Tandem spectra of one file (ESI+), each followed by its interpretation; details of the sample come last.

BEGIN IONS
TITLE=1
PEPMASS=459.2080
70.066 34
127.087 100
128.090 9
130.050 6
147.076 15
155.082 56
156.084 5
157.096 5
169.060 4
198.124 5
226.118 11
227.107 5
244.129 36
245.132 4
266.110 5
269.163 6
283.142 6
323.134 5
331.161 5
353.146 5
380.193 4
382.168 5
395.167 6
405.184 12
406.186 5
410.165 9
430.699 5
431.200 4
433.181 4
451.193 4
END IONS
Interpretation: Fragments with one fitting formula: 147.076 C5H11N2O3+, 130.050 C5H8NO3+, 70.066 C4H8N+. Possible markers: 70.066 (proline immonium). Ranked ion formulas (unconfirmed): C23H31N4O4S+ (score 0.10, explains 93%). Eluted at 117 s.

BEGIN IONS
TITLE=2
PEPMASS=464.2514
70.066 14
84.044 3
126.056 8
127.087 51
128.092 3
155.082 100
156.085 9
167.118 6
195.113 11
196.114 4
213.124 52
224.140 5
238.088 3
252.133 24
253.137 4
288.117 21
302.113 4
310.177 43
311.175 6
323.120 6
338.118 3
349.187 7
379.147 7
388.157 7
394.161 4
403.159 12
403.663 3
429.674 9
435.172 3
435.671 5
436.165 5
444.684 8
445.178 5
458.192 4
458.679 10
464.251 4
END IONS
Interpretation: [M+H]+ of C22H33N5O6; probably NCC(=O)N1CCCC1C(=O)N1CCCC1C(=O)N1CCCC1C(=O)N1CCCC1C(=O)O or a near isomer. Class: Polypeptides. Confidence 0.77. Eluted at 119 s.
Peak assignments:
- 464.251 C22H34N5O6+ precursor
- 349.187 C17H25N4O4+
- 311.175 C19H23N2O2+
- 310.177 C15H24N3O4+
- 288.117 C11H18N3O6+
- 252.133 C12H18N3O3+
- 224.140 C11H18N3O2+
- 213.124 C10H17N2O3+
- 195.113 C10H15N2O2+
- 167.118 C9H15N2O+
- 155.082 C7H11N2O2+
- 127.087 C6H11N2O+
- 126.056 C6H8NO2+
- 70.066 C4H8N+
Possible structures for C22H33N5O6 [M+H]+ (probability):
- 77% NCC(=O)N1CCCC1C(=O)N1CCCC1C(=O)N1CCCC1C(=O)N1CCCC1C(=O)O
- 23% something else

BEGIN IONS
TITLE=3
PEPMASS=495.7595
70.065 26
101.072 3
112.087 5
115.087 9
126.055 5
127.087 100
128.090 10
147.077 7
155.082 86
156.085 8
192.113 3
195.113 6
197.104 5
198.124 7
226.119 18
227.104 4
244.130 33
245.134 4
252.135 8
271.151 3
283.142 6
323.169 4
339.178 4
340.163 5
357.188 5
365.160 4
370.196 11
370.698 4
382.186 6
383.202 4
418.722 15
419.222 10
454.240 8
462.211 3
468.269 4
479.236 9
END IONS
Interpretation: Fragments with one fitting formula: 115.087 C5H11N2O+, 70.065 C4H8N+. Possible markers: 70.065 (proline immonium). Eluted at 110 s.

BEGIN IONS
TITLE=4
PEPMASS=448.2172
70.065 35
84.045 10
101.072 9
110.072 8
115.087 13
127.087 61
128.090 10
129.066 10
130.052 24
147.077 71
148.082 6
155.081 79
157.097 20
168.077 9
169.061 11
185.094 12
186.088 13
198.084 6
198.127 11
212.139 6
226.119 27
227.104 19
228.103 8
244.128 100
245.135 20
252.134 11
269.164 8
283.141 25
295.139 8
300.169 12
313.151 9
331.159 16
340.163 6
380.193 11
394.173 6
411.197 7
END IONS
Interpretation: Losses from the precursor: C8H13NO5 to 245.135. Fragments with one fitting formula: 115.087 C5H11N2O+, 101.072 C4H9N2O+, 84.045 C4H6NO+, 70.065 C4H8N+. Possible markers: 70.065 (proline immonium). Eluted at 107 s.

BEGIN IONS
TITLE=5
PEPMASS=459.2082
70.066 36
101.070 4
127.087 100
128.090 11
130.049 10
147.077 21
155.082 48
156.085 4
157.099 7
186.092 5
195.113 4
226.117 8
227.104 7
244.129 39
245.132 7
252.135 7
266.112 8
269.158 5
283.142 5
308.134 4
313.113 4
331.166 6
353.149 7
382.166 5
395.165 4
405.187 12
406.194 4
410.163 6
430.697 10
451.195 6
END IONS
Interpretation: Fragments with one fitting formula: 70.066 C4H8N+. Possible markers: 70.066 (proline immonium). Ranked ion formulas (unconfirmed): C23H31N4O4S+ (score 0.09, explains 85%). Eluted at 111 s.

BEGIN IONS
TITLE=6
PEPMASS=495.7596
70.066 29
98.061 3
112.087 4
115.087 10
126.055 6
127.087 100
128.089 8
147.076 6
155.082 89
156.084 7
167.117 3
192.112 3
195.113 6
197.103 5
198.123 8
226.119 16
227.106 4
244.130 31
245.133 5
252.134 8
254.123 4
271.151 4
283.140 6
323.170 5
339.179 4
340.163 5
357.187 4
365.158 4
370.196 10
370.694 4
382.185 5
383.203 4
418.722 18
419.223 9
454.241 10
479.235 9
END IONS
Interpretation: Fragments with one fitting formula: 115.087 C5H11N2O+, 70.066 C4H8N+. Possible markers: 70.066 (proline immonium). Eluted at 109 s.

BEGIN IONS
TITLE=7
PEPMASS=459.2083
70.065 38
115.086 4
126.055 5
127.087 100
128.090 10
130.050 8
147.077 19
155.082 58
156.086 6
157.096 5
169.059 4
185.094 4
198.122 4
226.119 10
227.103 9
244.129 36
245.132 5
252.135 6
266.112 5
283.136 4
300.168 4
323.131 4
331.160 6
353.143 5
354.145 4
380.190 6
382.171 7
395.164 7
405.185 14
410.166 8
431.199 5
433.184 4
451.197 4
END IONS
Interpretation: Fragments with one fitting formula: 130.050 C5H8NO3+, 70.065 C4H8N+. Possible markers: 70.065 (proline immonium). Ranked ion formulas (unconfirmed): C23H31N4O4S+ (score 0.09, explains 93%). Eluted at 118 s.

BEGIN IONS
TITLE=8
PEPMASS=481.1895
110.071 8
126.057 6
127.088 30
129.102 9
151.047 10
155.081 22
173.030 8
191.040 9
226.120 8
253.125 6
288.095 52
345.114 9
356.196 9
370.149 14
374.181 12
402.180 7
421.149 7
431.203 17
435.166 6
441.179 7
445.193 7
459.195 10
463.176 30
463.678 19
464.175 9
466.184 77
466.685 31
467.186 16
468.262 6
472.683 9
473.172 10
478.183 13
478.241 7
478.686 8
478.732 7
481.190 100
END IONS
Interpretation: Losses from the precursor: H2O to 463.176. Fragments with one fitting formula: 127.088 C6H11N2O+. Eluted at 118 s.

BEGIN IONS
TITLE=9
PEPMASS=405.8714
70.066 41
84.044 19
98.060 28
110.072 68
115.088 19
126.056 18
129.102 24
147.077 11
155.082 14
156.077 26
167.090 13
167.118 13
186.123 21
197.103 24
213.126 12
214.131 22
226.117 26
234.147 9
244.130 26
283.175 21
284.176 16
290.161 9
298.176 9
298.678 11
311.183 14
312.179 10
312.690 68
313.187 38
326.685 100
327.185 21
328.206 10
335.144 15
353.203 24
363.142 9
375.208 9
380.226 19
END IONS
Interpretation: Fragments with one fitting formula: 126.056 C6H8NO2+, 115.088 C5H11N2O+, 84.044 C4H6NO+, 70.066 C4H8N+. Possible markers: 84.044 (glutamate or glutamine fragment), 70.066 (proline immonium). Eluted at 122 s.

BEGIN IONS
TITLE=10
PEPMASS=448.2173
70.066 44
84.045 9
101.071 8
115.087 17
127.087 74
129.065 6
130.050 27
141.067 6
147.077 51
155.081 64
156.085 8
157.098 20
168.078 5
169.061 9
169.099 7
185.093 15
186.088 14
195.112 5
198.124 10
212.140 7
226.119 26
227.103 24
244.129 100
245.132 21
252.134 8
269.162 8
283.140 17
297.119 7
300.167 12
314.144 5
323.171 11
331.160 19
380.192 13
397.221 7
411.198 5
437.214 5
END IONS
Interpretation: Fragments with one fitting formula: 130.050 C5H8NO3+, 115.087 C5H11N2O+, 101.071 C4H9N2O+, 84.045 C4H6NO+, 70.066 C4H8N+. Possible markers: 70.066 (proline immonium). Eluted at 112 s.

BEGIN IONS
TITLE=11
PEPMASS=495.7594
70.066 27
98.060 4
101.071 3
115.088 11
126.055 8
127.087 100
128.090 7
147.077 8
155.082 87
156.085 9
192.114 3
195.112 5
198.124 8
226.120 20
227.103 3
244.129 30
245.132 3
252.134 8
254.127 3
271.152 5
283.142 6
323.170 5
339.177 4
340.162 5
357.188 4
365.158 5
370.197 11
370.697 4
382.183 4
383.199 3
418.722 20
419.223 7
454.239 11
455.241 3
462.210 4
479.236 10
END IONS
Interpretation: Fragments with one fitting formula: 115.088 C5H11N2O+, 70.066 C4H8N+. Possible markers: 70.066 (proline immonium). Eluted at 105 s.

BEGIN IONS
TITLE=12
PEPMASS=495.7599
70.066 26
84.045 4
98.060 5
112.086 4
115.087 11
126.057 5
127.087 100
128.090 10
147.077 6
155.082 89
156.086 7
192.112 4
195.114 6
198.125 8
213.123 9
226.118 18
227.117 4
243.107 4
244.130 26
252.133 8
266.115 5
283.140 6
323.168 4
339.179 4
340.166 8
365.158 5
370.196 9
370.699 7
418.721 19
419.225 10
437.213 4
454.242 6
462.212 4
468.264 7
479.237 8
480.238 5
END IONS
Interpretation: Fragments with one fitting formula: 126.057 C6H8NO2+, 115.087 C5H11N2O+, 70.066 C4H8N+. Possible markers: 70.066 (proline immonium). Eluted at 104 s.

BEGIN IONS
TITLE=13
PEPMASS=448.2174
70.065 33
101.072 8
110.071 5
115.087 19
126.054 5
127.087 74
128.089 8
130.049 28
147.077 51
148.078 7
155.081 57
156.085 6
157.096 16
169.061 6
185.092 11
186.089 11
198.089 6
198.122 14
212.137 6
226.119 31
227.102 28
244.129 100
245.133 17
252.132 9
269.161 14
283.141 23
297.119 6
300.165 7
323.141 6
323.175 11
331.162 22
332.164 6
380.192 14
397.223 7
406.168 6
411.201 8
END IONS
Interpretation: Fragments with one fitting formula: 115.087 C5H11N2O+, 101.072 C4H9N2O+, 70.065 C4H8N+. Possible markers: 70.065 (proline immonium). Eluted at 109 s.

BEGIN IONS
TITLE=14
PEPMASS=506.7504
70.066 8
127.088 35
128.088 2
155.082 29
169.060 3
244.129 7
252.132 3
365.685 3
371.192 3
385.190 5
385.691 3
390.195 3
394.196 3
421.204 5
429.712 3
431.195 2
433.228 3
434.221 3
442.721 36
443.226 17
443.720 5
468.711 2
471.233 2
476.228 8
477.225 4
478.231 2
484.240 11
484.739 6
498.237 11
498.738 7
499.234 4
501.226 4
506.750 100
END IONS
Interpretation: Fragments with one fitting formula: 127.088 C6H11N2O+, 70.066 C4H8N+. Possible markers: 70.066 (proline immonium). Eluted at 107 s.

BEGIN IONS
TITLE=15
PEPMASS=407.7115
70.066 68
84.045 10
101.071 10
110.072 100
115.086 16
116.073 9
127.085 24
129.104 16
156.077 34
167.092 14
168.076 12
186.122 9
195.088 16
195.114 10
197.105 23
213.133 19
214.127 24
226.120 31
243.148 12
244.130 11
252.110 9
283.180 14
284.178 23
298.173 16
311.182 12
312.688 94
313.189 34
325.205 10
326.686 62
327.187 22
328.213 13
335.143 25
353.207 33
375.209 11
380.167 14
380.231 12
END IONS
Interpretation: Fragments with one fitting formula: 129.104 C6H13N2O+, 115.086 C5H11N2O+, 101.071 C4H9N2O+, 84.045 C4H6NO+, 70.066 C4H8N+. Possible markers: 70.066 (proline immonium). Eluted at 121 s.

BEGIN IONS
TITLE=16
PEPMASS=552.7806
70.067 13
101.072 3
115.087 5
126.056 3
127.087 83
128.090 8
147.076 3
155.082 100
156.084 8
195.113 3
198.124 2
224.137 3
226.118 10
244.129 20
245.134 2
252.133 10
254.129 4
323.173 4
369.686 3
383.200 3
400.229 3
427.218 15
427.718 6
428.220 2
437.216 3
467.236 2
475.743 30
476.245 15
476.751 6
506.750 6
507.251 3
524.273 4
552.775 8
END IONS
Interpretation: Fragments with one fitting formula: 115.087 C5H11N2O+, 70.067 C4H8N+. Eluted at 109 s.

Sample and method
Organism or sample type: Homo sapiens
Instrument: maXis
Material: saliva
Extract: methanol
Time: time point 3
Title: SEED - Saliva Metabolomics
